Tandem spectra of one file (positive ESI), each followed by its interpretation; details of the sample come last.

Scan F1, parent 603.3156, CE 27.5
big peaks, >40%: 67.055 [C5H7+]	79.055 [C6H7+]	81.034 [C5H5O+]	81.070 [C6H9+]	91.055 [C7H7+]	95.050 [C6H7O+]	211.132 [C12H19O3+]	301.143 [C18H21O4+]	585.305 [C33H45O9+ loss of H2O]	603.316 [C33H47O10+ precursor]
Call: Tentative composition C33H47O10+.

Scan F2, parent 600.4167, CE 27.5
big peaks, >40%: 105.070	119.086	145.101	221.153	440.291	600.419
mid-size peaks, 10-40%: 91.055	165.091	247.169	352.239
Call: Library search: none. Formula: undetermined. By mass alone: 165.091 C10H13O2+, 145.101 C11H13+, 119.086 C9H11+, 105.070 C8H9+, 91.055 C7H7+.

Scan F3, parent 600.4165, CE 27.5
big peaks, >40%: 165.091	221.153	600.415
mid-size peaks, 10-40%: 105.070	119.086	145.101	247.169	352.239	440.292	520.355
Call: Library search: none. Formula: undetermined. By mass alone: 145.101 C11H13+, 119.086 C9H11+, 105.070 C8H9+.

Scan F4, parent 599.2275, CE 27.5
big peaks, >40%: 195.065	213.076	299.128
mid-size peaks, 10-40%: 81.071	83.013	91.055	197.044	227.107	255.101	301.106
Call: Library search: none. Formula candidates: C35H35O9+ (score 0.71, explains 90%). Top candidate: [M+H]+ of C35H34O9. Assuming C35H35O9+: assigned ions: 301.106 C17H17O5+, 299.128 C18H19O4+, 255.101 C16H15O3+, 227.107 C15H15O2+, 213.076 C10H13O5+, 197.044 C9H9O5+, 195.065 C10H11O4+, 91.055 C7H7+, 83.013 C4H3O2+, 81.071 C6H9+.

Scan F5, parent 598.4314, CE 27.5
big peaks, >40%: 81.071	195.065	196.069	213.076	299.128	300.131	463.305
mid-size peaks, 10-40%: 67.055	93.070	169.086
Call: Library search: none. Formula: undetermined. By mass alone: 169.086 C9H13O3+, 93.070 C7H9+.

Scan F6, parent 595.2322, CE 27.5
big peaks, >40%: 595.232 [C36H35O8+ precursor]
mid-size peaks, 10-40%: 91.055 [C7H7+]	131.049 [C9H7O+]	193.101 [C15H13+]	339.123 [C20H19O5+]	427.154 [C27H23O5+]	577.222 [C36H33O7+ loss of H2O]
small peaks, <10%: 103.055 [C8H7+]	115.054 [C9H7+]	279.101
Call: Ion C36H35O8+, likely [M+H]+ of C36H34O8; structure open.

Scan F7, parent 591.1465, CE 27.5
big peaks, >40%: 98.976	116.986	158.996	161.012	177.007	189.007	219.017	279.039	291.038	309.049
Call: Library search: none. Formula: undetermined.

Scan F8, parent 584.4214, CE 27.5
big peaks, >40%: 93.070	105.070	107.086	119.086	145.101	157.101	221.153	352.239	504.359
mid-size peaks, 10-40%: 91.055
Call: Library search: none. Formula: undetermined. By mass alone: 157.101 C12H13+, 145.101 C11H13+, 119.086 C9H11+, 107.086 C8H11+, 105.070 C8H9+, 93.070 C7H9+, 91.055 C7H7+.

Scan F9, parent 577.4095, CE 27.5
big peaks, >40%: 67.055 [C5H7+]	79.055 [C6H7+]	81.070 [C6H9+]	91.055 [C7H7+]	93.070 [C7H9+]	95.086 [C7H11+]	105.070 [C8H9+]	107.086 [C8H11+]	527.374 [C33H51O5+ loss of CH6O2]	545.383 [C33H53O6+ loss of CH4O]
Call: Ion C34H57O7+, likely [M+H]+ of C34H56O7; structure open.

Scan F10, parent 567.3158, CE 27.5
big peaks, >40%: 67.055 [C5H7+]	81.034 [C5H5O+]	81.071 [C6H9+]	109.102 [C8H13+]	567.315 [C30H47O10+ precursor]
mid-size peaks, 10-40%: 55.055 [C4H7+]	79.055 [C6H7+]	91.055 [C7H7+]	93.070 [C7H9+]	173.117 [C9H17O3+]
Call: Tentative composition C30H47O10+.

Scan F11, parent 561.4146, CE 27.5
big peaks, >40%: 67.055 [C5H7+]	71.050 [C4H7O+]	79.055 [C6H7+]	81.070 [C6H9+]	91.055 [C7H7+]	93.070 [C7H9+]	561.416 [C34H57O6+ precursor]
mid-size peaks, 10-40%: 95.086 [C7H11+]	105.070 [C8H9+]	107.086 [C8H11+]
Call: Tentative composition C34H57O6+.

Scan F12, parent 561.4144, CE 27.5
big peaks, >40%: 67.055 [C5H7+]	71.050 [C4H7O+]	79.055 [C6H7+]	81.071 [C6H9+]	91.055 [C7H7+]	93.070 [C7H9+]	561.415 [C34H57O6+ precursor]
mid-size peaks, 10-40%: 95.086 [C7H11+]	105.070 [C8H9+]	107.086 [C8H11+]
Call: Tentative composition C34H57O6+.

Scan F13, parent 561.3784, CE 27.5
big peaks, >40%: 67.055 [C5H7+]	79.055 [C6H7+]	81.071 [C6H9+]	91.055 [C7H7+]	93.070 [C7H9+]	95.086 [C7H11+]	107.086 [C8H11+]	135.117 [C10H15+]	227.128 [C12H19O4+]	335.258 [C21H35O3+]
Call: Ion C33H53O7+, likely [M+H]+ of C33H52O7; structure open.

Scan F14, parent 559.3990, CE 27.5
big peaks, >40%: 67.055 [C5H7+]	79.055 [C6H7+]	81.071 [C6H9+]	91.055 [C7H7+]	93.070 [C7H9+]	95.086 [C7H11+]	105.070 [C8H9+]	335.258 [C21H35O3+]	541.390 [C34H53O5+ loss of H2O]
mid-size peaks, 10-40%: 107.086 [C8H11+]
Call: Tentative composition C34H55O6+.

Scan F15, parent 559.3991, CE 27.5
big peaks, >40%: 67.055 [C5H7+]	79.055 [C6H7+]	81.070 [C6H9+]	91.055 [C7H7+]	93.070 [C7H9+]	95.086 [C7H11+]	105.070 [C8H9+]	281.174 [C16H25O4+]	335.258 [C21H35O3+]	541.389 [C34H53O5+ loss of H2O]
Call: Tentative composition C34H55O6+.

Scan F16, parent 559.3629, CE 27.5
big peaks, >40%: 67.055 [C5H7+]	79.055 [C6H7+]	81.034 [C5H5O+]	81.071 [C6H9+]	91.055 [C7H7+]	93.070 [C7H9+]	105.070 [C8H9+]	119.086 [C9H11+]	275.201 [C18H27O2+]	559.363 [C33H51O7+ precursor]
Call: Tentative composition C33H51O7+.

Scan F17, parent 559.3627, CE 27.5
big peaks, >40%: 67.055 [C5H7+]	79.055 [C6H7+]	81.034 [C5H5O+]	81.071 [C6H9+]	91.055 [C7H7+]	93.070 [C7H9+]	105.070 [C8H9+]	117.070 [C9H9+]	275.201 [C18H27O2+]	559.364 [C33H51O7+ precursor]
Call: Tentative composition C33H51O7+.

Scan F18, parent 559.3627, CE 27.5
big peaks, >40%: 67.055 [C5H7+]	79.055 [C6H7+]	81.034 [C5H5O+]	81.071 [C6H9+]	91.055 [C7H7+]	93.070 [C7H9+]	105.070 [C8H9+]	119.086 [C9H11+]	275.200 [C18H27O2+]	559.364 [C33H51O7+ precursor]
Call: Tentative composition C33H51O7+.

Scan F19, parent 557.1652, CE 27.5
big peaks, >40%: 139.039 [C7H7O3+]	153.018 [C7H5O4+]	163.039 [C9H7O3+]	205.049 [C11H9O4+]	343.117 [C19H19O6+]
mid-size peaks, 10-40%: 151.039 [C8H7O3+]	189.055 [C11H9O3+]	193.086 [C11H13O3+]	301.070 [C16H13O6+]	387.144 [C21H23O7+]
Call: Ion C28H29O12+, likely [M+H]+ of C28H28O12; structure open.

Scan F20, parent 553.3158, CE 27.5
big peaks, >40%: 91.055 [C7H7+]	131.049 [C9H7O+]	167.071 [C9H11O3+]	185.081 [C9H13O4+]	201.163 [C15H21+]	305.227 [C23H29+]	333.221 [C24H29O+]
mid-size peaks, 10-40%: 81.071 [C6H9+]	103.055 [C8H7+]	159.117 [C12H15+]
Call: Tentative composition C33H45O7+.

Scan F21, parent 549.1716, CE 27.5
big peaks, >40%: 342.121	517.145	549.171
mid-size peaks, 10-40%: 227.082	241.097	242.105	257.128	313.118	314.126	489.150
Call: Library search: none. Formula candidates: C25H29N2O12+ (score 0.42, explains 97%). Losses from the precursor: CH4O to 517.145.

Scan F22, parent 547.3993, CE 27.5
big peaks, >40%: 67.055 [C5H7+]	81.071 [C6H9+]	95.086 [C7H11+]	547.399 [C33H55O6+ precursor]
mid-size peaks, 10-40%: 79.055 [C6H7+]	81.034 [C5H5O+]	91.055 [C7H7+]	93.070 [C7H9+]	193.122 [C12H17O2+]	211.133 [C12H19O3+]
Call: Tentative composition C33H55O6+.

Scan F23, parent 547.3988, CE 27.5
big peaks, >40%: 67.055 [C5H7+]	79.055 [C6H7+]	81.070 [C6H9+]	93.070 [C7H9+]	95.086 [C7H11+]	529.388 [C33H53O5+ loss of H2O]
mid-size peaks, 10-40%: 91.055 [C7H7+]	105.070 [C8H9+]	107.086 [C8H11+]	547.403 [C33H55O6+ precursor]
Call: Tentative composition C33H55O6+.

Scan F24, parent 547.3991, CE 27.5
big peaks, >40%: 67.055 [C5H7+]	79.055 [C6H7+]	81.071 [C6H9+]	93.070 [C7H9+]	95.086 [C7H11+]	529.388 [C33H53O5+ loss of H2O]	547.402 [C33H55O6+ precursor]
mid-size peaks, 10-40%: 91.055 [C7H7+]	105.070 [C8H9+]	109.101 [C8H13+]
Call: Tentative composition C33H55O6+.

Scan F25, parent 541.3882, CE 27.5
big peaks, >40%: 67.055 [C5H7+]	79.055 [C6H7+]	81.070 [C6H9+]	91.055 [C7H7+]	93.070 [C7H9+]	95.086 [C7H11+]	105.070 [C8H9+]	541.389 [C34H53O5+ precursor]
mid-size peaks, 10-40%: 107.086 [C8H11+]	147.117 [C11H15+]
Call: Tentative composition C34H53O5+.

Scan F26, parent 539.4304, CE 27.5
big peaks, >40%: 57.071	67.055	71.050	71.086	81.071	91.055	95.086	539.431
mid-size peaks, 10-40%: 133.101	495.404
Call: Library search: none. Formula: undetermined. By mass alone: 133.101 C10H13+, 95.086 C7H11+, 91.055 C7H7+.

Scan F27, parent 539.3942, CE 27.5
big peaks, >40%: 57.071 [C4H9+]	67.055 [C5H7+]	71.086 [C5H11+]	81.071 [C6H9+]	95.086 [C7H11+]	209.117 [C12H17O3+]	283.154 [C15H23O5+]	539.394 [C31H55O7+ precursor]
mid-size peaks, 10-40%: 111.044 [C6H7O2+]	227.127 [C12H19O4+]
Call: Tentative composition C31H55O7+.

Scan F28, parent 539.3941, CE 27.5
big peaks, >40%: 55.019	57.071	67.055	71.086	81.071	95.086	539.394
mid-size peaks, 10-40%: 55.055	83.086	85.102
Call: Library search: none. Formula: undetermined. By mass alone: 95.086 C7H11+.

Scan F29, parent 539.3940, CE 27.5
big peaks, >40%: 57.071 [C4H9+]	67.055 [C5H7+]	71.086 [C5H11+]	81.070 [C6H9+]	95.086 [C7H11+]	209.117 [C12H17O3+]	539.394 [C31H55O7+ precursor]
mid-size peaks, 10-40%: 55.019 [C3H3O+]	55.055 [C4H7+]	227.128 [C12H19O4+]
Call: Tentative composition C31H55O7+.

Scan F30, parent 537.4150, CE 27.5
big peaks, >40%: 67.055 [C5H7+]	79.055 [C6H7+]	81.071 [C6H9+]	91.055 [C7H7+]	93.070 [C7H9+]	95.086 [C7H11+]	147.117 [C11H15+]	281.175 [C16H25O4+]	313.274 [C19H37O3+]	519.404 [C32H55O5+ loss of H2O]
Call: Tentative composition C32H57O6+.

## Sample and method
Study organism: Morella rubra
Mass spectrometer: Q Exactive
Study: Reference metabolome of Morella rubra, several tissues, redundant spectra removed
